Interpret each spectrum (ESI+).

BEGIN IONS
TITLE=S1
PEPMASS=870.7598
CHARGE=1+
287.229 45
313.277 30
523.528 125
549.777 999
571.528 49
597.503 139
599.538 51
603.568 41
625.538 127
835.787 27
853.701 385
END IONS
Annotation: Best ion formula, uncertain: C55H100NO6+. Some main peaks are unassigned, so the spectrum may be mixed. tR 27.3 min.

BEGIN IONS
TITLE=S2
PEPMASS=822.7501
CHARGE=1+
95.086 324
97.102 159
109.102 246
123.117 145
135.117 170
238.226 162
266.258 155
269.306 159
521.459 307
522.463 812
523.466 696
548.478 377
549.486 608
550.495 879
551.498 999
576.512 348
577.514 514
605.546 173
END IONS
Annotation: Composition C51H98NO6+; not identified further. The selected precursor is its M+2 isotope peak. tR 27.3 min.

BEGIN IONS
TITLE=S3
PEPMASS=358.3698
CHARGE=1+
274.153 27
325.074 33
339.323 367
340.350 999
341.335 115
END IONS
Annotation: Best ion formula, uncertain: C22H48NO2+. Some main peaks are unassigned, so the spectrum may be mixed. tR 27.3 min.

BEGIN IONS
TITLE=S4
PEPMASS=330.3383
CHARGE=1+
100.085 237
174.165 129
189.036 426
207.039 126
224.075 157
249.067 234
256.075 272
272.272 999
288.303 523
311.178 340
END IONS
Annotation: Composition C20H44NO2+; not identified further. Some main peaks are unassigned, so the spectrum may be mixed. tR 27.1 min.

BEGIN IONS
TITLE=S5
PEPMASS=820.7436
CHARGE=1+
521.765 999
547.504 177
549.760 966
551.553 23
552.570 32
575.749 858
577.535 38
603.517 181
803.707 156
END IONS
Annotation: Composition C51H98NO6+; not identified further. This scan alone may not settle the call. Some main peaks are unassigned, so the spectrum may be mixed. tR 27.3 min.

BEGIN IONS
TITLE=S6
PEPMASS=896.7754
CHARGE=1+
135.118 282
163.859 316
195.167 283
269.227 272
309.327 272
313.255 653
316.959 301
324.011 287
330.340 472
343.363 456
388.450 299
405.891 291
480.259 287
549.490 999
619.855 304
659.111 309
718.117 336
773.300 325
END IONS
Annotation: Composition C57H102NO6+; not identified further. tR 27.3 min.

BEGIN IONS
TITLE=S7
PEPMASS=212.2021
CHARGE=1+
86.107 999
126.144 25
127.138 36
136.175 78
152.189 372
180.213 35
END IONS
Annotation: Best ion formula, uncertain: C13H26NO+. This scan alone may not settle the call. Some main peaks are unassigned, so the spectrum may be mixed. tR 27.1 min.

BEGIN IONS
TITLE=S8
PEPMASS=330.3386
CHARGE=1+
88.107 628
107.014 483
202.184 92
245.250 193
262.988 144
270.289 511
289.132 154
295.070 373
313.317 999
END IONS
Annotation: Ion C20H44NO2+, likely [M+NH4]+ of C20H40O2; structure open. Some main peaks are unassigned, so the spectrum may be mixed. tR 27.2 min.

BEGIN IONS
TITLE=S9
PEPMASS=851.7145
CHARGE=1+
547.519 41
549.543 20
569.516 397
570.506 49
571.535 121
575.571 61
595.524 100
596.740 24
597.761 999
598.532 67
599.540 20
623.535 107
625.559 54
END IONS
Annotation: Composition C53H96NaO6+; not identified further. This scan alone may not settle the call. tR 27.4 min.

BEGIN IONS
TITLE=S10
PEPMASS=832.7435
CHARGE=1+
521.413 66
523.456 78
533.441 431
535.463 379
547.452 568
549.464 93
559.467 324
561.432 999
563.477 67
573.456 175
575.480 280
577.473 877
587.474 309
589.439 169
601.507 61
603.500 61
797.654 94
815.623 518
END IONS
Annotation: Best ion formula, uncertain: C52H98NO6+. Some main peaks are unassigned, so the spectrum may be mixed. tR 27.1 min.

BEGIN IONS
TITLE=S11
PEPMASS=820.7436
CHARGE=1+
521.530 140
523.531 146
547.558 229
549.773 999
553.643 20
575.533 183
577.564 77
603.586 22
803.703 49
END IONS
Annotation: Best ion formula, uncertain: C51H98NO6+. This scan alone may not settle the call. Some main peaks are unassigned, so the spectrum may be mixed. tR 27.4 min.

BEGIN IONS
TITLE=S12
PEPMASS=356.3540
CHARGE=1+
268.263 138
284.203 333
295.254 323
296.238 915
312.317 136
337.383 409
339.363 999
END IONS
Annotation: Best ion formula, uncertain: C22H46NO2+. Some main peaks are unassigned, so the spectrum may be mixed. tR 27.1 min.

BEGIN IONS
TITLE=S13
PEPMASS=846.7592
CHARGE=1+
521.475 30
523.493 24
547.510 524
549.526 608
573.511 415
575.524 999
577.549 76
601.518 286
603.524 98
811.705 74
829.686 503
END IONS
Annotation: Best ion formula, uncertain: C53H100NO6+. tR 27.4 min.

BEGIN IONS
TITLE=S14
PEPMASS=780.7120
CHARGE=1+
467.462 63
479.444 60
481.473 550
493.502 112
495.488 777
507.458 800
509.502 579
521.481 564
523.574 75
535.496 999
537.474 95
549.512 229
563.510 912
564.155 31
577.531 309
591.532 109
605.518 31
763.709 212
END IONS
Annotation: Best ion formula, uncertain: C48H94NO6+. tR 27.1 min.

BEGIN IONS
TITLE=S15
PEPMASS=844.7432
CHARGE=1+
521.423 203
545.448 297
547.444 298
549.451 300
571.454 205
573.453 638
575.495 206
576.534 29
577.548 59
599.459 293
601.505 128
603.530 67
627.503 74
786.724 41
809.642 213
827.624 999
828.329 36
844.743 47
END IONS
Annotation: Best ion formula, uncertain: C53H98NO6+. tR 27.0 min.

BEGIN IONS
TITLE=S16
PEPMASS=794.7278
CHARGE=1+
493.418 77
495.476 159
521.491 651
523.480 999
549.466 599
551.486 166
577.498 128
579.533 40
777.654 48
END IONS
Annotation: Best ion formula, uncertain: C49H96NO6+. tR 27.4 min.

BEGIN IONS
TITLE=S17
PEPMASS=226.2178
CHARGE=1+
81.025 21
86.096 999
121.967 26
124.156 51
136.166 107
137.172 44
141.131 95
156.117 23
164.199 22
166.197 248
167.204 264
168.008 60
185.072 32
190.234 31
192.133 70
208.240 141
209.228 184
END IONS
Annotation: Best ion formula, uncertain: C14H28NO+. This scan alone may not settle the call. tR 27.1 min.

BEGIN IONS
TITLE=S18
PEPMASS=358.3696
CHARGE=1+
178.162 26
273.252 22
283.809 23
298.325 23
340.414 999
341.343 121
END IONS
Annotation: Composition C22H48NO2+; not identified further. Some main peaks are unassigned, so the spectrum may be mixed. tR 27.0 min.

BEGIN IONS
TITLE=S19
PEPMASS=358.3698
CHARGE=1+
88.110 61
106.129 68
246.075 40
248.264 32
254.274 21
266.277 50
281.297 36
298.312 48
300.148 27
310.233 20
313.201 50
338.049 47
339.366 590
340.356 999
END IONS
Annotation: Best ion formula, uncertain: C22H48NO2+. tR 27.5 min.

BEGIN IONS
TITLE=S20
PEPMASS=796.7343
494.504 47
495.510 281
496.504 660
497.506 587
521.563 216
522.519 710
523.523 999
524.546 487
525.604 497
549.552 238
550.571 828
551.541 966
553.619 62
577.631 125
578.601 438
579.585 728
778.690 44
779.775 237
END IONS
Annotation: Best ion formula, uncertain: C49H96NO6+. The selected precursor is its M+2 isotope peak. tR 27.3 min.

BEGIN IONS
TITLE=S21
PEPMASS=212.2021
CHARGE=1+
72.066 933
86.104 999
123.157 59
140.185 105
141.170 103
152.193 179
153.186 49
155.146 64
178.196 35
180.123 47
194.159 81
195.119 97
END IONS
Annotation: Best ion formula, uncertain: C13H26NO+. Some main peaks are unassigned, so the spectrum may be mixed. tR 27.5 min.

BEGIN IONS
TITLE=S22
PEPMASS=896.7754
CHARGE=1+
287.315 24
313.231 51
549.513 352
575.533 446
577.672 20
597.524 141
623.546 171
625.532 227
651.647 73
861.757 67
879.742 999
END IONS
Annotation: Composition C57H102NO6+; not identified further. tR 27.3 min.

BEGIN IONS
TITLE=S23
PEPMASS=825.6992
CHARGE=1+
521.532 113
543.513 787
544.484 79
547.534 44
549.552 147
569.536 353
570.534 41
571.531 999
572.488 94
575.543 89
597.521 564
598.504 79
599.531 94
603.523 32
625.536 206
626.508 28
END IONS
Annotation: Composition C51H94NaO6+; not identified further. This scan alone may not settle the call. tR 27.3 min.

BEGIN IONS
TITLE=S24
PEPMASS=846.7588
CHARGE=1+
524.657 28
547.610 927
548.266 575
549.619 26
561.617 22
573.774 66
575.578 999 C39H75O2+
576.198 611
577.582 159
578.592 24
579.612 24
601.616 25
603.627 191
811.752 36
829.755 559 C53H99NO5+•
END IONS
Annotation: Best ion formula, uncertain: C53H100NO6+. tR 27.3 min.

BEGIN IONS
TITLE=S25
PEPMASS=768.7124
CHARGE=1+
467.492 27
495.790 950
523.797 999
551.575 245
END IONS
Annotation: Best ion formula, uncertain: C47H94NO6+. This scan alone may not settle the call. Some main peaks are unassigned, so the spectrum may be mixed. tR 27.3 min.

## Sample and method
Species: Homo sapiens
Mass spectrometer: LTQ Orbitrap Velos
Study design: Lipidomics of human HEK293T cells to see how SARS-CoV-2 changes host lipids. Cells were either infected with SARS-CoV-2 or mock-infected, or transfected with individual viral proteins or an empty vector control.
Sample: treatment: viral protein NSP5 plasmid; strain: HEK293T; material: cells; time: 48 h
Title: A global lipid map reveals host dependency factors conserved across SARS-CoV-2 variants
